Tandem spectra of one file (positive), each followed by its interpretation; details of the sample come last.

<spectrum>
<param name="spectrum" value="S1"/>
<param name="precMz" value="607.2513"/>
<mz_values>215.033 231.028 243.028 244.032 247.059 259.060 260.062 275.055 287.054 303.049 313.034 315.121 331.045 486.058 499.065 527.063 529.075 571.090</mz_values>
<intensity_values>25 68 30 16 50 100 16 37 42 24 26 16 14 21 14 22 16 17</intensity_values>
<annotation>"C12H7O4+" "C12H7O5+" "C13H7O5+" "" "C13H11O5+" "C14H11O5+" "" "C14H11O6+" "C15H11O6+" "C15H11O7+" "C16H9O7+" "" "C16H11O8+" "" "" "" "" ""</annotation>
</spectrum>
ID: Best ion formula, uncertain: C32H40NaO10+. This ion alone may not settle the call. Elutes at 246 s.

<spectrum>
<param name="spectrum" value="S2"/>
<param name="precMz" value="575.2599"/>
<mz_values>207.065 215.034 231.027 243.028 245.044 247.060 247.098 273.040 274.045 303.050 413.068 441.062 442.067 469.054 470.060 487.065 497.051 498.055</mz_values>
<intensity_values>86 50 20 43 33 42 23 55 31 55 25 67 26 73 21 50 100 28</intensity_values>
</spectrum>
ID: No confident formula. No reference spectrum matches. Elutes at 246 s.

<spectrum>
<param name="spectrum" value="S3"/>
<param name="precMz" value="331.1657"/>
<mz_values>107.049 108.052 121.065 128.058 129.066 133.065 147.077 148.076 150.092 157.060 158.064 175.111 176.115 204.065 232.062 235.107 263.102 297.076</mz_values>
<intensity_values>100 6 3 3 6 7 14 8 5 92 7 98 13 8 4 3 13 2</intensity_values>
<annotation>"C7H7O+" "" "" "" "C5H9N2O2+" "C9H9O+ (C9H14N2O3 lost)" "C5H11N2O3+ (C13H12O lost)" "" "C9H12NO+ (C9H11NO3 lost)" "C6H9N2O3+ (C12H14O lost)" "" "C12H15O+ (C6H8N2O3 lost)" "" "C11H10NO3+ (C7H13NO lost)" "" "" "C13H15N2O4+ (C5H8 lost)" ""</annotation>
</spectrum>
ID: [M+H]+ of C18H22N2O4; best candidate, uncertain: Saroclazine C, CC(C)=CCOc1ccc(CC2C(=O)N(C)C(=O)C(=O)N2C)cc1. Elutes at 248 s.
Chance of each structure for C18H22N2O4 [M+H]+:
- Saroclazine C, CC(C)=CCOc1ccc(CC2C(=O)N(C)C(=O)C(=O)N2C)cc1: 0.68
- none of these: 0.32

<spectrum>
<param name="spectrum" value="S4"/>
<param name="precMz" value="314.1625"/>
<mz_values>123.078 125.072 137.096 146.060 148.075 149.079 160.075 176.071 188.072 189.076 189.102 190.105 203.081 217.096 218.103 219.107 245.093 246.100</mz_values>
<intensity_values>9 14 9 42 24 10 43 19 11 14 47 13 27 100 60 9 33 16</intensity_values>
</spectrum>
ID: By mass alone: 137.096 C9H13O+. No confident formula. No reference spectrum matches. Elutes at 248 s.

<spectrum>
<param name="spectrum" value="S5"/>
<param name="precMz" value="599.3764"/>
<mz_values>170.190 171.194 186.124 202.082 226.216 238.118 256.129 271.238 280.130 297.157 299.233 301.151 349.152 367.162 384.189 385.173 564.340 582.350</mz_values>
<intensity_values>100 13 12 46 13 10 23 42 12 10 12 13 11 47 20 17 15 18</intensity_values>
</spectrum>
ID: By mass alone: 170.190 C11H24N+. No confident formula. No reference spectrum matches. Elutes at 249 s.

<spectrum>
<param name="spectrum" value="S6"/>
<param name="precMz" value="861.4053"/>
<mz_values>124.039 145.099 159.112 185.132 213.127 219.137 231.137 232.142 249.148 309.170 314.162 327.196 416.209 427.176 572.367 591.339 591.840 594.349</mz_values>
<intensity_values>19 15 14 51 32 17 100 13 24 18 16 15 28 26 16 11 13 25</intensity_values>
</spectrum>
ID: By mass alone: 124.039 C6H6NO2+. No confident formula. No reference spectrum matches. Elutes at 251 s.

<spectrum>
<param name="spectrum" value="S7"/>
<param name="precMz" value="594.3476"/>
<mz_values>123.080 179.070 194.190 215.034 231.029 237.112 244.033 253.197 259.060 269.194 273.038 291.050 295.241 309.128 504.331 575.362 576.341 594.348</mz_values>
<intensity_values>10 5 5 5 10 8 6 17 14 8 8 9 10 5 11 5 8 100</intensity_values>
<annotation>"C8H11O+" "C10H11O3+" "C13H24N+" "" "" "C13H17O4+" "" "" "" "C11H26N4NaO2+" "" "" "C22H31+" "C11H21N2O8+" "C27H44N4O5+•" "" "" "C27H49N5NaO8+ precursor"</annotation>
</spectrum>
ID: Likely formula C27H49N5O8 ([M+Na]+, ion C27H49N5NaO8+). This ion alone may not settle the call. Elutes at 253 s.

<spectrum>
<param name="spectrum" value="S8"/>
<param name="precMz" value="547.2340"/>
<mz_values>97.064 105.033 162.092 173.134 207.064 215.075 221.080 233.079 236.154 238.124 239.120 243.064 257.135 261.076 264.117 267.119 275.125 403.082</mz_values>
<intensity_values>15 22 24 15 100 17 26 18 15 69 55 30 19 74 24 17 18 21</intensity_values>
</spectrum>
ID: By mass alone: 97.064 C6H9O+. No confident formula. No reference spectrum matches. Elutes at 261 s.

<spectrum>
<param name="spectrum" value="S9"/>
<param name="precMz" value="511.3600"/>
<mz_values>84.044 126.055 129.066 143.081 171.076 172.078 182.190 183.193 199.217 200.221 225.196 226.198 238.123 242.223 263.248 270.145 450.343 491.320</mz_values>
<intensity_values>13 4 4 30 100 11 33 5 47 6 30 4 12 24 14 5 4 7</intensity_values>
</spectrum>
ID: By mass alone: 171.076 C7H11N2O3+, 143.081 C6H11N2O2+, 84.044 C4H6NO+. No confident formula. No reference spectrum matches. Elutes at 262 s.

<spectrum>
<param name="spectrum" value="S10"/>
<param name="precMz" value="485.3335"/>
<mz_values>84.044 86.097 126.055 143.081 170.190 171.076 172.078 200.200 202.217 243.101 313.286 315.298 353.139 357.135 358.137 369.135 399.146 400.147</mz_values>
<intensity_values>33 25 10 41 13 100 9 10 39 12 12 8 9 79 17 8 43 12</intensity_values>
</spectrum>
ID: By mass alone: 171.076 C7H11N2O3+, 170.190 C11H24N+, 143.081 C6H11N2O2+, 126.055 C6H8NO2+, 84.044 C4H6NO+. No confident formula. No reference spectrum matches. Elutes at 263 s.

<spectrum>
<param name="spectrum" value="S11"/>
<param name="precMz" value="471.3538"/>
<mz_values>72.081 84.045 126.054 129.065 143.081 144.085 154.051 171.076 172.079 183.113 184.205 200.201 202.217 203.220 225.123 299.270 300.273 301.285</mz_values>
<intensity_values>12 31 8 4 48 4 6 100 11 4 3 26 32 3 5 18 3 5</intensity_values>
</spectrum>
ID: By mass alone: 171.076 C7H11N2O3+, 143.081 C6H11N2O2+, 126.054 C6H8NO2+, 84.045 C4H6NO+, 72.081 C4H10N+. Tentative formulas, best first: C24H47N4O5+ (67% of fragment height). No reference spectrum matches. Elutes at 264 s.

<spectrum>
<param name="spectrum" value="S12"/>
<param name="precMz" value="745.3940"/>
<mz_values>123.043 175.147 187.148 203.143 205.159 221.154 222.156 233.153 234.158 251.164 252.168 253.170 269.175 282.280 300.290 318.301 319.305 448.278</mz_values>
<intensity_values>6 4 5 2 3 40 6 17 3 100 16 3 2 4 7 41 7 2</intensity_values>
<annotation>"C7H7O2+" "C13H19+" "C14H19+" "" "" "C14H21O2+" "" "C15H21O2+" "" "C15H23O3+" "" "" "" "" "" "" "" ""</annotation>
</spectrum>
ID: Likely formula C22H28O5 ([2M+H]+, ion C44H57O10+). This ion alone may not settle the call. Elutes at 268 s.

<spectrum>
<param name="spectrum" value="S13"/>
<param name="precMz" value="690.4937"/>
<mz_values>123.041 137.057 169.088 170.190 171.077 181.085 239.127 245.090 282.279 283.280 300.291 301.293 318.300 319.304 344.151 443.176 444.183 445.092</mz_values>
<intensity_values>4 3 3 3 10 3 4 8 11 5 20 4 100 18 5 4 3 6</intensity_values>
<annotation>"" "" "" "" "" "" "" "" "C18H36NO+" "" "" "" "C18H40NO3+" "" "" "" "" ""</annotation>
</spectrum>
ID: Best ion formula, uncertain: C40H68NO8+. Elutes at 268 s.

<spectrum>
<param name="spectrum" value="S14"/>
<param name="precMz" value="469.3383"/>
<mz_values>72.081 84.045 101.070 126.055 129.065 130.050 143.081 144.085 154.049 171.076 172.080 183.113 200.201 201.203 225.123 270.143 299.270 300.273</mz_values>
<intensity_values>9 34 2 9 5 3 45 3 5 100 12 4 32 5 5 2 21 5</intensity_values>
<annotation>"C4H10N+" "C4H6NO+" "" "C6H8NO2+" "C5H9N2O2+" "" "C6H11N2O2+" "" "C7H8NO3+" "C7H11N2O3+" "" "" "C12H26NO+" "" "C11H17N2O3+" "" "" ""</annotation>
</spectrum>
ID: Best ion formula, uncertain: C24H45N4O5+. This scan alone may not settle the call. Elutes at 269 s.

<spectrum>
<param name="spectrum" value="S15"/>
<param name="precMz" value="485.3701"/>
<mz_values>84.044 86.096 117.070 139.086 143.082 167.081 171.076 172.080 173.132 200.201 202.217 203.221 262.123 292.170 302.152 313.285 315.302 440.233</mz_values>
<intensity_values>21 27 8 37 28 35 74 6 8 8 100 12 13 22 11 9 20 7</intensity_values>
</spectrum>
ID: By mass alone: 173.132 C13H17+, 171.076 C7H11N2O3+, 167.081 C8H11N2O2+, 139.086 C7H11N2O+, 117.070 C9H9+, 86.096 C5H12N+, 84.044 C4H6NO+. Tentative formulas, best first: C25H49N4O5+ (67% of fragment height); C23H54N2O6P+ (66% of fragment height). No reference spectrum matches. Elutes at 271 s.

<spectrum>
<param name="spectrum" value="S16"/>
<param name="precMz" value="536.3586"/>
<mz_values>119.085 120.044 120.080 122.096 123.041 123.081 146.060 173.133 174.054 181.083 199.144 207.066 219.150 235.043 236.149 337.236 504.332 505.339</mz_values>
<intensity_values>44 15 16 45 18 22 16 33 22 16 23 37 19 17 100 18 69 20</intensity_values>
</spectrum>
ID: Best ion formula, uncertain: C30H50NO7+. Elutes at 272 s.

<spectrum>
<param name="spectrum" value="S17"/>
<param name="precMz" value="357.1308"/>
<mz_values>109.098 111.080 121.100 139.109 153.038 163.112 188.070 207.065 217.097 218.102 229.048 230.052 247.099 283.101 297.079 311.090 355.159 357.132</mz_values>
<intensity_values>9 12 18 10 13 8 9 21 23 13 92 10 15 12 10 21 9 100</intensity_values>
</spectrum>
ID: Likely formula C18H22O6 ([M+Na]+, ion C18H22NaO6+). Elutes at 273 s.

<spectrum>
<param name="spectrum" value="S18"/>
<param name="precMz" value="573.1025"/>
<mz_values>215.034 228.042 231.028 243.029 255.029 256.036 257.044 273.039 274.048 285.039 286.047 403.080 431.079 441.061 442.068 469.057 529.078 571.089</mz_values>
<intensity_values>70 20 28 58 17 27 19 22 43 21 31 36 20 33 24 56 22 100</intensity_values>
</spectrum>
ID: Best ion formula, uncertain: C30H21O12+. Elutes at 276 s.

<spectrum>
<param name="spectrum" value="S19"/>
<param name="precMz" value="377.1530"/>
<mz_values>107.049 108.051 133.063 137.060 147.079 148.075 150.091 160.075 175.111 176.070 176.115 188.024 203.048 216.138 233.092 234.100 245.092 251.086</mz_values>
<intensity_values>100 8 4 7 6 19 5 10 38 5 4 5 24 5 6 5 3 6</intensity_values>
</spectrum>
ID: By mass alone: 137.060 C8H9O2+, 107.049 C7H7O+. No confident formula. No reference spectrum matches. Elutes at 279 s.

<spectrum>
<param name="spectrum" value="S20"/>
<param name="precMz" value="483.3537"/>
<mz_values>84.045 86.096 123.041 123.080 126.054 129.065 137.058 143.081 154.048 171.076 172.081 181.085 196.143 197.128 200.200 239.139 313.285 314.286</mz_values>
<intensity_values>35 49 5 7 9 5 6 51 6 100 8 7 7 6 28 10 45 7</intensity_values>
<annotation>"C4H6NO+" "C5H12N+" "" "C8H11O+" "C6H8NO2+" "C5H9N2O2+" "" "C6H11N2O2+" "" "C7H11N2O3+" "" "C10H13O3+" "C10H18N3O+" "C10H17N2O2+" "C12H26NO+" "C12H19N2O3+" "" ""</annotation>
</spectrum>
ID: Best ion formula, uncertain: C25H47N4O5+. Elutes at 281 s.

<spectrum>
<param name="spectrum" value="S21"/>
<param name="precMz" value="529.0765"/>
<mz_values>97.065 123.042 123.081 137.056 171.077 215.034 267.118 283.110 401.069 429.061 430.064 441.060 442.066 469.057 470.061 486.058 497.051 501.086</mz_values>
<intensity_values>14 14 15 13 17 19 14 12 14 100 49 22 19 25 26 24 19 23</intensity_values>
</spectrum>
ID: By mass alone: 97.065 C6H9O+. No confident formula. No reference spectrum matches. Elutes at 281 s.

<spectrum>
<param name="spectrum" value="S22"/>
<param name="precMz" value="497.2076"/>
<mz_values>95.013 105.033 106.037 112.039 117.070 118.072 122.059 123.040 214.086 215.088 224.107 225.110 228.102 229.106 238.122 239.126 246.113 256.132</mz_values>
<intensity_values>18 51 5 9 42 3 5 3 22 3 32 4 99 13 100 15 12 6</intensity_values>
<annotation>"C5H3O2+" "C7H5O+" "" "C5H6NO2+" "C9H9+" "" "C7H8NO+" "" "C13H12NO2+" "" "C15H14NO+" "" "C14H14NO2+" "" "C16H16NO+" "" "C14H16NO3+" "C16H18NO2+"</annotation>
</spectrum>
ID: [M+H]+ of C30H28N2O5; best candidate, uncertain: O=C(NC(COC(=O)C(Cc1ccccc1)NC(=O)c1ccco1)Cc1ccccc1)c1ccccc1. Elutes at 284 s.
Chance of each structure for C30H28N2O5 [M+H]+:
- O=C(NC(COC(=O)C(Cc1ccccc1)NC(=O)c1ccco1)Cc1ccccc1)c1ccccc1: 0.64
- none of these: 0.36

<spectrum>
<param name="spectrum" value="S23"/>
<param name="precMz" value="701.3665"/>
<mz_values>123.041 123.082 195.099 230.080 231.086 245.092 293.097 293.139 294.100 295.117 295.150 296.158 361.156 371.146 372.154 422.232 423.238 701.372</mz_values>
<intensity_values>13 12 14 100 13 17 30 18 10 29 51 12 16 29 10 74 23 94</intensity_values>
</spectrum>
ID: No confident formula. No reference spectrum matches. Elutes at 285 s.

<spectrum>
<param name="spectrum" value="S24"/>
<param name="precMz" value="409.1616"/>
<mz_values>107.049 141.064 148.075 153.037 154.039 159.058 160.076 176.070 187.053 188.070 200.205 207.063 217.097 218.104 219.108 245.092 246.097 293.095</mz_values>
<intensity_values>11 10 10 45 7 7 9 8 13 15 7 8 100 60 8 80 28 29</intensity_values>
<annotation>"C7H7O+" "" "C9H10NO+" "C8H9OS+" "" "C6H11N2OS+" "C10H10NO+" "C10H10NO2+" "" "C11H10NO2+" "" "" "C12H13N2O2+ (C8H16OS2 lost)" "C12H14N2O2+•" "" "" "" "C14H17N2O3S+ (C6H12S lost)"</annotation>
</spectrum>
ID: Tentatively bis(methylthio)silvatin, CSC1C(=O)N(C)C(Cc2ccc(OCC=C(C)C)cc2)(SC)C(=O)N1C or a related isomer (C20H28N2O3S2, [M+H]+). Elutes at 286 s.
Chance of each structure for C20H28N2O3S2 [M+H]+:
- bis(methylthio)silvatin, CSC1C(=O)N(C)C(Cc2ccc(OCC=C(C)C)cc2)(SC)C(=O)N1C: 0.67
- CC=C(C)COc1ccc(CC2(SC)C(=O)N(C)C(SC)C(=O)N2C)cc1: 0.06
- none of these: 0.27

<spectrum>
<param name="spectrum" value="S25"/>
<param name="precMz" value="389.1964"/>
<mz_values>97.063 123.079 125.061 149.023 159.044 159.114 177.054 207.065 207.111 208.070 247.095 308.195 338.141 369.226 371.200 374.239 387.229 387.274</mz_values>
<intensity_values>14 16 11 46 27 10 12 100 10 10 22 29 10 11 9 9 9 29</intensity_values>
<annotation>"" "" "" "C8H5O3+" "C10H7O2+" "" "C10H9O3+" "C11H11O4+ (C11H18O2 lost)" "" "" "C14H15O4+ (C8H14O2 lost)" "" "" "" "" "" "" ""</annotation>
</spectrum>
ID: Tentatively COc1c(C)c2c(c(O)c1CC=C(C)CCC=C(C)CCC(=O)O)C(=O)OC2 or a related isomer (C22H28O6, [M+H]+). Elutes at 289 s.
Chance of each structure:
- COc1c(C)c2c(c(O)c1CC=C(C)CCC=C(C)CCC(=O)O)C(=O)OC2 as [M+H]+: 0.34
- COc1c(C)c2c(c(O)c1CC=C(C)CCC(=O)OC1CCCC1)C(=O)OC2 as [M+H]+: 0.15
- COc1c(C)c2c(c(O)c1CC=C(C)CCCC(C)C(O)CC(=O)O)C(=O)OC2 as [M+H-H2O]+: 0.06
- CCOC(=O)C1CCCC1C(C)=CCc1c(O)c2c(c(C)c1OC)COC2=O as [M+H]+: 0.05
- COc1c(C)c2c(c(O)c1CC=C(C)CCCC(C)=CCC(=O)O)C(=O)OC2 as [M+H]+: 0.04
- none of these: 0.36

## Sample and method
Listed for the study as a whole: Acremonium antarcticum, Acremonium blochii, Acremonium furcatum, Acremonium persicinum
Instrument: impact HD
Preparation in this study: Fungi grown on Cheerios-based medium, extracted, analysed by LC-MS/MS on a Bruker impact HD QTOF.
Method: LC-MS/MS, Bruker impact HD
Medium: Cheerios-based medium
Project: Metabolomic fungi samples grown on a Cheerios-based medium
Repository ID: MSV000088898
